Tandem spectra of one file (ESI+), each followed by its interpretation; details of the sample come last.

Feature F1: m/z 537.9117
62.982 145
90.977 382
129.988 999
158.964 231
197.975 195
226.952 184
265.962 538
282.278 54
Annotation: Likely inorganic or metal-containing ion. (p = 0.80). Eluted at 2.9 min.

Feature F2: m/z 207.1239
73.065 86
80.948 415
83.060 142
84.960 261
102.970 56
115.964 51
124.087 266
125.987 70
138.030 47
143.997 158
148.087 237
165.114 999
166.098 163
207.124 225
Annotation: C10H15N4O+; most likely C10H14N4O as [M+H]+. No structure assigned. (p = 0.76). Eluted at 2.8 min.
Fragment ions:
73.065 C4H9O+
83.060 C4H7N2+
124.087 C6H10N3+
148.087 C8H10N3+
165.114 C8H13N4+
166.098 C8H12N3O+
207.124 precursor

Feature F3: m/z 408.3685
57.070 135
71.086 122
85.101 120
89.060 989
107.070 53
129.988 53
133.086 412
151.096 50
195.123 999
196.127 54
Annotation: [M+NH4]+ of C22H46O5; a weak lead is 2-[2-[2-(2-tetradecoxyethoxy)ethoxy]ethoxy]ethanol, CCCCCCCCCCCCCCOCCOCCOCCOCCO or something close to it. Likely class: Organooxygen compounds. (p = 0.51). Eluted at 2.8 min.
Ranked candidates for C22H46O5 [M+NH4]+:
37% 2-[2-[2-(2-tetradecoxyethoxy)ethoxy]ethoxy]ethanol, CCCCCCCCCCCCCCOCCOCCOCCOCCO
63% not listed
Fragment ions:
57.070 C4H9+
71.086 C5H11+
85.101 C6H13+
107.070 C4H11O3+
151.096 C6H15O4+
195.123 C8H19O5+

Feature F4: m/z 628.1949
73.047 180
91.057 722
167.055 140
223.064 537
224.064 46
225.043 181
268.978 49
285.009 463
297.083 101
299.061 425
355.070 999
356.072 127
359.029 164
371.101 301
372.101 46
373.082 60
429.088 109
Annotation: Likely siloxane background ion. (p = 0.95). Eluted at 2.9 min.

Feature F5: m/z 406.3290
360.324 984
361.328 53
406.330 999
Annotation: Best ion formula, uncertain: C23H45NNaO3+. (p = 0.64). Eluted at 2.9 min.
Ranked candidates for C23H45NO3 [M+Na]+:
10% 11-(dodecanoylamino)undecanoic acid, CCCCCCCCCCCC(=O)NCCCCCCCCCCC(=O)O
3% Serinolamide A, CCCCCCCCCCCCCC=CCCC(=O)N(C)C(CO)COC
87% not listed
Fragment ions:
360.324 C22H43NNaO+
406.330 precursor

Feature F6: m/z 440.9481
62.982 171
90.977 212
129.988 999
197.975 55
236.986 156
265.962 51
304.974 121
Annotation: Likely inorganic or metal-containing ion. (p = 0.80). Eluted at 2.9 min.

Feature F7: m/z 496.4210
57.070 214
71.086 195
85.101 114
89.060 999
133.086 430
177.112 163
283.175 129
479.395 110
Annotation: [M+NH4]+ of C26H54O7; a weak lead is 3,6,9,12,15,18-Hexaoxadotriacontan-1-ol, CCCCCCCCCCCCCCOCCOCCOCCOCCOCCOCCO or something close to it. Likely class: Organooxygen compounds. (p = 0.59). Eluted at 2.8 min.
Ranked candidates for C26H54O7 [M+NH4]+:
59% 3,6,9,12,15,18-Hexaoxadotriacontan-1-ol, CCCCCCCCCCCCCCOCCOCCOCCOCCOCCOCCO
41% not listed
Fragment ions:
57.070 C4H9+
71.086 C5H11+
85.101 C6H13+
283.175 C12H27O7+
479.395 C26H55O7+

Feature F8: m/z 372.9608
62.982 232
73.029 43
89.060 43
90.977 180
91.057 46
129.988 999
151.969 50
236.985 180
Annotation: Likely inorganic or metal-containing ion. (p = 0.80). Eluted at 2.8 min.

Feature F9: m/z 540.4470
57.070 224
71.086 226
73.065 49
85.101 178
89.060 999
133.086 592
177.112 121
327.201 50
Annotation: [M+NH4]+ of C28H58O8; a weak lead is CCCCCCCCCCCCCCOCCOCCOCCOCCOCCOCCOCCO or something close to it. Likely class: Organooxygen compounds. (p = 0.62). Eluted at 2.8 min.
Ranked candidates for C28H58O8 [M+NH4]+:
62% CCCCCCCCCCCCCCOCCOCCOCCOCCOCCOCCOCCO
38% not listed
Fragment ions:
57.070 C4H9+
71.086 C5H11+
73.065 C4H9O+
85.101 C6H13+
327.201 C14H31O8+

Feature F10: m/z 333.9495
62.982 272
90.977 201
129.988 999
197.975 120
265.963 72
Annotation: Likely inorganic or metal-containing ion. (p = 0.80). Eluted at 2.8 min.

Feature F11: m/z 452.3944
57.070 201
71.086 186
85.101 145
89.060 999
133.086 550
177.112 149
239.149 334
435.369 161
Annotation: [M+NH4]+ of C24H50O6; probably CCCCCCCCCCCCCCOCCOCCOCCOCCOCCO or a near isomer. Likely class: Organooxygen compounds. (p = 0.73). Eluted at 2.8 min.
Ranked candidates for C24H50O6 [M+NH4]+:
73% CCCCCCCCCCCCCCOCCOCCOCCOCCOCCO
27% not listed
Fragment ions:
57.070 C4H9+
71.086 C5H11+
85.101 C6H13+
239.149 C10H23O6+
435.369 C24H51O6+

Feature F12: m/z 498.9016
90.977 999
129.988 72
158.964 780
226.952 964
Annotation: Reads as salt cluster ion (C7H3O10F6Na6+). (p = 0.96). Eluted at 2.9 min.

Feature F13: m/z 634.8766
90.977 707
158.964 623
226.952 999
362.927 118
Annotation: Likely inorganic or metal-containing ion. (p = 0.80). Eluted at 2.9 min.

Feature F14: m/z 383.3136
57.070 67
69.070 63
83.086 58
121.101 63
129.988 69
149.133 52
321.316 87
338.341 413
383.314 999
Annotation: Best ion formula, uncertain: C23H43O4+. Possibly formed in the source. Eluted at 2.9 min.

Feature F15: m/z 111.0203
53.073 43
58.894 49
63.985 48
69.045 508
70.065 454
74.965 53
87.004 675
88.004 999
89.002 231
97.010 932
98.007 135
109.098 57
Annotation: Formula: undetermined. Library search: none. Eluted at 2.9 min.

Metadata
MS platform: Q Exactive
Study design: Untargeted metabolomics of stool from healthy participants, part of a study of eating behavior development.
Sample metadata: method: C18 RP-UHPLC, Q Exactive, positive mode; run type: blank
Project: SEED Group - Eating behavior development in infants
Keywords: Metabolomics
